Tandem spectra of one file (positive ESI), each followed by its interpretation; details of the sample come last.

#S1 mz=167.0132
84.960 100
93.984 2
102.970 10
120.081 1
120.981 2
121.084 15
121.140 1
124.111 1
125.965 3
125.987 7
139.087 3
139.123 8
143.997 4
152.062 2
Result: Reads as inorganic or metal-containing ion. (p = 0.80). Elutes at 556 s.

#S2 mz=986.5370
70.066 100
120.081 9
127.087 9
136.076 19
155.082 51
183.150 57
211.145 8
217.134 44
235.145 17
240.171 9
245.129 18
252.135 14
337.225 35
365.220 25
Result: [M+H]+ of C51H71N9O11; a weak lead is CCC(C)C(NC(=O)C1CCCN1C(=O)CNC(=O)C1CCCN1C(=O)C(Cc1ccccc1)NC(=O)C1CCCN1C(=O)C(Cc1ccc(O)cc1)NC(=O)C(N)C(C)C)C(=O)N1CCCC1C(=O)O or something close to it. (p = 0.52). Elutes at 380 s.
Annotated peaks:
m/z 70.066 C4H8N+
m/z 120.081 C8H10N+
m/z 127.087 C6H11N2O+
m/z 136.076 C8H10NO+
m/z 155.082 C7H11N2O2+
m/z 183.150 C10H19N2O+
m/z 211.145 C11H19N2O2+
m/z 217.134 C13H17N2O+
m/z 235.145 C13H19N2O2+
m/z 240.171 C12H22N3O2+
m/z 245.129 C14H17N2O2+
m/z 252.135 C12H18N3O3+
m/z 337.225 C17H29N4O3+
Ranked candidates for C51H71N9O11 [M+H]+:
CCC(C)C(NC(=O)C1CCCN1C(=O)CNC(=O)C1CCCN1C(=O)C(Cc1ccccc1)NC(=O)C1CCCN1C(=O)C(Cc1ccc(O)cc1)NC(=O)C(N)C(C)C)C(=O)N1CCCC1C(=O)O, p=0.35
something else, p=0.65

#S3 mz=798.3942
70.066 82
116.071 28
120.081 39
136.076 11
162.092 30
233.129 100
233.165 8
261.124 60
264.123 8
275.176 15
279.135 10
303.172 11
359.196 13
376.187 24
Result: Ion formula probably C40H56N5O12+. (p = 0.58). Elutes at 424 s.
Annotated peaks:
m/z 70.066 C4H8N+
m/z 116.071 C5H10NO2+
m/z 120.081 C8H10N+
m/z 136.076 C8H10NO+
m/z 162.092 C10H12NO+
m/z 233.129 C13H17N2O2+
m/z 233.165 C14H21N2O+
m/z 261.124 C14H17N2O3+
m/z 264.123 C14H18NO4+
m/z 275.176 C16H23N2O2+
m/z 279.135 C14H19N2O4+
m/z 303.172 C17H23N2O3+
m/z 376.187 C19H26N3O5+

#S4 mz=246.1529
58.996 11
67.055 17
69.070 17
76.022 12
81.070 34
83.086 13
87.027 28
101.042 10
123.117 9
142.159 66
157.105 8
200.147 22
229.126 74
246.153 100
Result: Likely 2-octyl-1,3-thiazolidine-4-carboxylic acid, CCCCCCCCC1NC(C(=O)O)CS1 (C12H23NO2S, [M+H]+). Likely class: Carboxylic acids and derivatives. (p = 0.70). Elutes at 472 s.
Annotated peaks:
m/z 58.996 C2H3S+
m/z 67.055 C5H7+
m/z 69.070 C5H9+
m/z 76.022 C2H6NS+
m/z 81.070 C6H9+
m/z 83.086 C6H11+
m/z 87.027 C4H7S+
m/z 101.042 C5H9S+
m/z 123.117 C9H15+
m/z 142.159 C9H20N+
m/z 157.105 C9H17S+ loss of C3H7NO2
m/z 200.147 C11H22NS+ loss of CH2O2
m/z 229.126 C12H21O2S+ loss of NH3
m/z 246.153 C12H24NO2S+ precursor
Ranked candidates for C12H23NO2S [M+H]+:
2-octyl-1,3-thiazolidine-4-carboxylic acid, CCCCCCCCC1NC(C(=O)O)CS1, p=0.70
something else, p=0.30

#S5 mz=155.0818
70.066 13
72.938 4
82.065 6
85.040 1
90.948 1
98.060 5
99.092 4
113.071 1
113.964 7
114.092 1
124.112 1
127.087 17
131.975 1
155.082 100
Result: [M+H]+ of C7H10N2O2; probably Cyclo-prolylglycine, O=C1NCC(=O)N2CCCC12 or a near isomer. (p = 0.81). Elutes at 629 s.
Annotated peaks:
m/z 70.066 C4H8N+ loss of C3H3NO2
m/z 82.065 C5H8N+ loss of C2H3NO2
m/z 85.040 C3H5N2O+ loss of C4H6O
m/z 98.060 C5H8NO+ loss of C2H3NO
m/z 99.092 C5H11N2+ loss of C2O2
m/z 113.071 C5H9N2O+ loss of C2H2O
m/z 127.087 C6H11N2O+ loss of CO
m/z 155.082 C7H11N2O2+ precursor
Ranked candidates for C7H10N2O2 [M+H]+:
Cyclo-prolylglycine, O=C1NCC(=O)N2CCCC12, p=0.44
something else, p=0.56

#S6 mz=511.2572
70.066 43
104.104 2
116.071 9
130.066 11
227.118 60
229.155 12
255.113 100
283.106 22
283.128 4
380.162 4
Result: Ion formula probably C27H35N4O6+. This scan alone may not settle the call. (p = 0.71). Elutes at 452 s.
Annotated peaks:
m/z 70.066 C4H8N+
m/z 116.071 C5H10NO2+
m/z 130.066 C9H8N+
m/z 227.118 C14H15N2O+
m/z 229.155 C11H21N2O3+
m/z 255.113 C15H15N2O2+
m/z 283.106 C13H17NO6+•

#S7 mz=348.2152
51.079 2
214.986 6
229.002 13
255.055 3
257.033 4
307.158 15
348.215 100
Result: Composition C18H31NNaO4+; not identified further. Another ion of the same compound would help confirm this. Elutes at 673 s.

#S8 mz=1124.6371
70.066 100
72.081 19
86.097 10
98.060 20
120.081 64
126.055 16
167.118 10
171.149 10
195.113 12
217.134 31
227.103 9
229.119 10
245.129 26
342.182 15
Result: By mass alone: 171.149 C9H19N2O+, 167.118 C9H15N2O+, 126.055 C6H8NO2+, 120.081 C8H10N+, 98.060 C5H8NO+, 86.097 C5H12N+, 72.081 C4H10N+, 70.066 C4H8N+. Possible markers: 120.081 (phenylalanine immonium), 70.066 (proline immonium). Elutes at 377 s.

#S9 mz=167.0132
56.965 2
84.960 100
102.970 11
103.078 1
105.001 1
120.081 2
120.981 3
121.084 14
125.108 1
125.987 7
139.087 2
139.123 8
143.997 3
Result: Reads as inorganic or metal-containing ion. (p = 0.80). Elutes at 502 s.

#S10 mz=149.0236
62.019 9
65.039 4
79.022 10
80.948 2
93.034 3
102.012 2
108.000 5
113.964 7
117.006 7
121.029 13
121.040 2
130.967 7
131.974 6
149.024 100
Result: Composition C8H5O3+; not identified further. May be an in-source fragment. Elutes at 675 s.

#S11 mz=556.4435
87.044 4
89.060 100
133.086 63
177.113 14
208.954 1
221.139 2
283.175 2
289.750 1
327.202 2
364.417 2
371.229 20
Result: [M+NH4]+ of C28H58O9; probably Octaethylene glycol monododecyl ether, CCCCCCCCCCCCOCCOCCOCCOCCOCCOCCOCCOCCO or a near isomer. Likely class: Organooxygen compounds. (p = 0.75). Elutes at 682 s.
Annotated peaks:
m/z 87.044 C4H7O2+
m/z 89.060 C4H9O2+
m/z 133.086 C6H13O3+
m/z 177.113 C8H17O4+
m/z 371.229 C16H35O9+
Ranked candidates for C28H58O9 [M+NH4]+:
Octaethylene glycol monododecyl ether, CCCCCCCCCCCCOCCOCCOCCOCCOCCOCCOCCOCCO, p=0.75
something else, p=0.25

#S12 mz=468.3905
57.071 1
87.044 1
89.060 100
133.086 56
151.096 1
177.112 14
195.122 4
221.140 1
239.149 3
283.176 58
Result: Likely formula C24H50O7 ([M+NH4]+, ion C24H54NO7+). (p = 0.84). Elutes at 685 s.
Annotated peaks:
m/z 283.176 C12H27O7+
Ranked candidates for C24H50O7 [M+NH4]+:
Hexaethylene glycol monododecyl ether, CCCCCCCCCCCCOCCOCCOCCOCCOCCOCCO, p=0.38
CCCCCCCCCCC(C)OCCOCCOCCOCCOCCOCCO (in silico), p=0.05
something else, p=0.57

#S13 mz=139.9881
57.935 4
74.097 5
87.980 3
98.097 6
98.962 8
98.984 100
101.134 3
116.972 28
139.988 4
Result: Reads as inorganic or metal-containing ion. (p = 0.80). Elutes at 663 s.

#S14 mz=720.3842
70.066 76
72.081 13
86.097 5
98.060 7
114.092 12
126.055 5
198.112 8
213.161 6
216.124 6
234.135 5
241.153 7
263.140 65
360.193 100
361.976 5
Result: Likely formula C35H53N5O11 ([M+H]+, ion C35H54N5O11+). (p = 0.78). Elutes at 384 s.
Annotated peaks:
m/z 70.066 C4H8N+
m/z 72.081 C4H10N+
m/z 86.097 C5H12N+
m/z 98.060 C5H8NO+
m/z 114.092 C6H12NO+
m/z 126.055 C6H8NO2+
m/z 198.112 C10H16NO3+
m/z 213.161 C11H21N2O2+
m/z 263.140 C14H19N2O3+
m/z 360.193 C19H26N3O4+

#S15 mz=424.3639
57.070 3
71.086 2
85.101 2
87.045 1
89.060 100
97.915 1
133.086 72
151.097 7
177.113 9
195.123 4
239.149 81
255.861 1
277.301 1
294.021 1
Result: [M+NH4]+ of C22H46O6; probably Laureth-5, CCCCCCCCCCCCOCCOCCOCCOCCOCCO or a near isomer. (p = 0.78). Elutes at 685 s.
Annotated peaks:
m/z 151.097 C6H15O4+
m/z 195.123 C8H19O5+
m/z 239.149 C10H23O6+
Ranked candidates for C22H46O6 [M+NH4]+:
Laureth-5, CCCCCCCCCCCCOCCOCCOCCOCCOCCO, p=0.49
CCCCCCCCCCC(C)OCCOCCOCCOCCOCCO, p=0.17
CCCCCCCCCC(CC)OCCOCCOCCOCCOCCO, p=0.09
CCCCCCCC(CCCC)OCCOCCOCCOCCOCCO, p=0.04
something else, p=0.21

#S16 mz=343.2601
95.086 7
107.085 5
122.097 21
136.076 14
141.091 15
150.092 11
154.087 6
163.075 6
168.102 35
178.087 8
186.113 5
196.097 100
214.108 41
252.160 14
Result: Likely formula C18H31NO4 ([M+NH4]+, ion C18H35N2O4+). (p = 0.99). Elutes at 673 s.
Annotated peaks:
m/z 95.086 C7H11+
m/z 107.085 C8H11+
m/z 122.097 C8H12N+
m/z 136.076 C8H10NO+
m/z 141.091 C8H13O2+
m/z 150.092 C9H12NO+
m/z 154.087 C8H12NO2+
m/z 163.075 C10H11O2+
m/z 168.102 C9H14NO2+
m/z 178.087 C10H12NO2+
m/z 186.113 C9H16NO3+
m/z 214.108 C10H16NO4+

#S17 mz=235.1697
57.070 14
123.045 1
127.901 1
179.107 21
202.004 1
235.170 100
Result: Likely 3,5-Ditert-butyl-4-hydroxybenzaldehyde, CC(C)(C)c1cc(C=O)cc(C(C)(C)C)c1O (C15H22O2, [M+H]+). (p = 0.88). Elutes at 661 s.
Annotated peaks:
m/z 57.070 C4H9+ from *C(C)(C)C
m/z 123.045 C7H7O2+
m/z 179.107 C11H15O2+ from *c1cc(C=O)cc(C(C)(C)C)c1O
m/z 235.170 C15H23O2+ precursor
Ranked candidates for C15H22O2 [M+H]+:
3,5-Ditert-butyl-4-hydroxybenzaldehyde, CC(C)(C)c1cc(C=O)cc(C(C)(C)C)c1O, p=0.88
3,5-Di-tert-butylsalicylaldehyde, CC(C)(C)c1cc(C=O)c(O)c(C(C)(C)C)c1, p=0.06
something else, p=0.06

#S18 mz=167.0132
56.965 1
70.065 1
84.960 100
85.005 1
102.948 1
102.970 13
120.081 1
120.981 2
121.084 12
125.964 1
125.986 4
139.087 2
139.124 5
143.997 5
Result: Reads as inorganic or metal-containing ion. (p = 0.80). Elutes at 480 s.

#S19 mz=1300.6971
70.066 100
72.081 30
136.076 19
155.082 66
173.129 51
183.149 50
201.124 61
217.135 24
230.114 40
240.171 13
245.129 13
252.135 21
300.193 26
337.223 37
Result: Ion formula probably C64H94N13O16+. (p = 0.59). Elutes at 387 s.
Annotated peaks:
m/z 70.066 C4H8N+
m/z 72.081 C4H10N+
m/z 136.076 C8H10NO+
m/z 155.082 C7H11N2O2+
m/z 173.129 C8H17N2O2+
m/z 183.149 C10H19N2O+
m/z 201.124 C9H17N2O3+
m/z 217.135 C13H17N2O+
m/z 230.114 C9H16N3O4+
m/z 240.171 C12H22N3O2+
m/z 245.129 C14H17N2O2+
m/z 252.135 C12H18N3O3+

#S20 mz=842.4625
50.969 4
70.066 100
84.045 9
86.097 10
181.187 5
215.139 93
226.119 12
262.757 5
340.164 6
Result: By mass alone: 86.097 C5H12N+, 84.045 C4H6NO+, 70.066 C4H8N+. Possible markers: 70.066 (proline immonium). Elutes at 379 s.

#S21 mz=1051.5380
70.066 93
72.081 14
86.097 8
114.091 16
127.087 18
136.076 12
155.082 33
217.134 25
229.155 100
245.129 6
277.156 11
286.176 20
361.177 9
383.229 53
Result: Likely formula C52H74N8O15 ([M+H]+, ion C52H75N8O15+). This scan alone may not settle the call. (p = 0.75). Elutes at 424 s.
Annotated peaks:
m/z 70.066 C4H8N+
m/z 72.081 C4H10N+
m/z 86.097 C5H12N+
m/z 114.091 C6H12NO+
m/z 127.087 C6H11N2O+
m/z 136.076 C8H10NO+
m/z 155.082 C7H11N2O2+
m/z 217.134 C13H17N2O+
m/z 229.155 C11H21N2O3+
m/z 245.129 C14H17N2O2+
m/z 277.156 C15H21N2O3+
m/z 286.176 C13H24N3O4+

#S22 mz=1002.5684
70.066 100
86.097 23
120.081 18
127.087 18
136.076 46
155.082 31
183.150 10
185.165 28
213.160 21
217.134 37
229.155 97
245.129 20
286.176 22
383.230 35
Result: Ion formula probably C52H76N9O11+. (p = 0.78). Elutes at 399 s.
Annotated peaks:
m/z 70.066 C4H8N+
m/z 86.097 C5H12N+
m/z 120.081 C8H10N+
m/z 127.087 C6H11N2O+
m/z 136.076 C8H10NO+
m/z 155.082 C7H11N2O2+
m/z 183.150 C10H19N2O+
m/z 185.165 C10H21N2O+
m/z 213.160 C11H21N2O2+
m/z 217.134 C13H17N2O+
m/z 229.155 C11H21N2O3+
m/z 245.129 C14H17N2O2+
m/z 286.176 C13H24N3O4+

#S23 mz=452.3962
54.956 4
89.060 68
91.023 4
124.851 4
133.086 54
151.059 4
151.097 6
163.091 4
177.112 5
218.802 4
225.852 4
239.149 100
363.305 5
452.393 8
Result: [M+NH4]+ of C24H50O6; probably CCCCCCCCCCCCCCOCCOCCOCCOCCOCCO or a near isomer. Likely class: Organooxygen compounds. (p = 0.73). Elutes at 686 s.
Annotated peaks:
m/z 151.097 C6H15O4+
m/z 239.149 C10H23O6+
m/z 452.393 C24H54NO6+ precursor
Ranked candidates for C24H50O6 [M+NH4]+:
CCCCCCCCCCCCCCOCCOCCOCCOCCOCCO, p=0.73
something else, p=0.27

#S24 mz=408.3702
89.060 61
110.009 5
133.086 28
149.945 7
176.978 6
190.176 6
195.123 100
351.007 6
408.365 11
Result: Likely formula C22H46O5 ([M+NH4]+, ion C22H50NO5+). (p = 0.83). Elutes at 685 s.
Annotated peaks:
m/z 195.123 C8H19O5+
m/z 408.365 C22H50NO5+ precursor
Ranked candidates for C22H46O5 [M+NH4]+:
2-[2-[2-(2-tetradecoxyethoxy)ethoxy]ethoxy]ethanol, CCCCCCCCCCCCCCOCCOCCOCCOCCO, p=0.30
CCCCCCCCCCCCC(C)OCCOCCOCCOCCO (in silico), p=0.03
something else, p=0.67

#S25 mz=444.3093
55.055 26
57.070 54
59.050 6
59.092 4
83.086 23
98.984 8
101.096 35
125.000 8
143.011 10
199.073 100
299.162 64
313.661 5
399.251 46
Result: Likely formula C20H43O7P ([M+NH4]+, ion C20H47NO7P+). (p = 0.88). Elutes at 668 s.
Annotated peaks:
m/z 55.055 C4H7+
m/z 57.070 C4H9+
m/z 59.050 C3H7O+
m/z 83.086 C6H11+
m/z 98.984 H4O4P+
m/z 101.096 C6H13O+
m/z 125.000 C2H6O4P+
m/z 143.011 C2H8O5P+
m/z 199.073 C6H16O5P+
m/z 299.162 C12H28O6P+
m/z 399.251 C18H40O7P+ loss of C2H7N

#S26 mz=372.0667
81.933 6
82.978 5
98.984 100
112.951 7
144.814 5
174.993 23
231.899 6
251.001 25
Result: Ranked ion formulas (unconfirmed): C9H20NNaO11P+ (score 0.22, explains 62%). Elutes at 585 s.

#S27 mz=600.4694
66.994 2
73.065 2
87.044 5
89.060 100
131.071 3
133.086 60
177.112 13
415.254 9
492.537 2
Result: [M+NH4]+ of C30H62O10; probably Polidocanol, CCCCCCCCCCCCOCCOCCOCCOCCOCCOCCOCCOCCOCCO or a near isomer. Likely class: Organooxygen compounds. (p = 0.86). Elutes at 682 s.
Annotated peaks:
m/z 87.044 C4H7O2+
m/z 89.060 C4H9O2+
m/z 133.086 C6H13O3+
m/z 177.112 C8H17O4+
m/z 415.254 C18H39O10+
Ranked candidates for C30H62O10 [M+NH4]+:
Polidocanol, CCCCCCCCCCCCOCCOCCOCCOCCOCCOCCOCCOCCOCCO, p=0.86
something else, p=0.14

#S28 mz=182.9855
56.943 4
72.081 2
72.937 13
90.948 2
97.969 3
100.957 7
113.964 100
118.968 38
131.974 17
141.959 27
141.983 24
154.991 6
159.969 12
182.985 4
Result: Likely iron adduct ion: FeC5H7N2O2+. (p = 0.93). Elutes at 684 s.

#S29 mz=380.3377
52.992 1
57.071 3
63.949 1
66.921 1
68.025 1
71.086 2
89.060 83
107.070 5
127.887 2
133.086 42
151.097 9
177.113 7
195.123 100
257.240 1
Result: [M+NH4]+ of C20H42O5; a weak lead is 3,6,9,12-Tetraoxatetracosan-1-ol, CCCCCCCCCCCCOCCOCCOCCOCCO or something close to it. (p = 0.69). Elutes at 686 s.
Annotated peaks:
m/z 107.070 C4H11O3+
m/z 151.097 C6H15O4+
m/z 195.123 C8H19O5+
Ranked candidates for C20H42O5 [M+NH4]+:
3,6,9,12-Tetraoxatetracosan-1-ol, CCCCCCCCCCCCOCCOCCOCCOCCO, p=0.69
2-[2-[2-(2-dodecan-2-yloxyethoxy)ethoxy]ethoxy]ethanol, CCCCCCCCCCC(C)OCCOCCOCCOCCO, p=0.09
2-[2-[2-(2-dodecan-3-yloxyethoxy)ethoxy]ethoxy]ethanol, CCCCCCCCCC(CC)OCCOCCOCCOCCO, p=0.06
something else, p=0.16

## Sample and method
MS platform: Q Exactive
Preparation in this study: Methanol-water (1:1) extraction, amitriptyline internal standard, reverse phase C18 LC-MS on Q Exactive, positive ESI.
Sample metadata: setting: anaerobic; medium: diluted BHI; run type: medium control; time: 24 h; method: C18 reverse phase, positive ESI, Q Exactive; treatment: none (BHI only); extract: methanol-water (1:1)
Data set: Bacteroides thetaiotaomicron
Keywords: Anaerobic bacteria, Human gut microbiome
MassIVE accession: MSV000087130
